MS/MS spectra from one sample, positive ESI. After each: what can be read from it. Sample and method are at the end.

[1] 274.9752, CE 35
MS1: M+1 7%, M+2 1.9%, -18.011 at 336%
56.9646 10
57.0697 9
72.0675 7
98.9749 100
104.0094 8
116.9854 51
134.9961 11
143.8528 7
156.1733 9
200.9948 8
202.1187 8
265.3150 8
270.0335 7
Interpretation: Reads as inorganic or metal-containing ion. RT = 10.2 min

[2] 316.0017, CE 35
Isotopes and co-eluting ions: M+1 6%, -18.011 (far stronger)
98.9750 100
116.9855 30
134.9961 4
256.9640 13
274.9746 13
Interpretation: Reads as inorganic or metal-containing ion. RT = 10.2 min

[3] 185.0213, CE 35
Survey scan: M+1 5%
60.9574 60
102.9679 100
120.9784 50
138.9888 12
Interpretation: Reads as inorganic or metal-containing ion. RT = 10.2 min

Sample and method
Source: Homo sapiens
Acquired on: Thermo Orbitrap Fusion Lumos Tribrid
Treatment: CD19 CAR T cell therapy
Method: HILIC positive
Time: day 28 after CAR T infusion
Clinical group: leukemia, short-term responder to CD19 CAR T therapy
Material: bone marrow serum
Run details: sample source: Bone marrow serum
Study: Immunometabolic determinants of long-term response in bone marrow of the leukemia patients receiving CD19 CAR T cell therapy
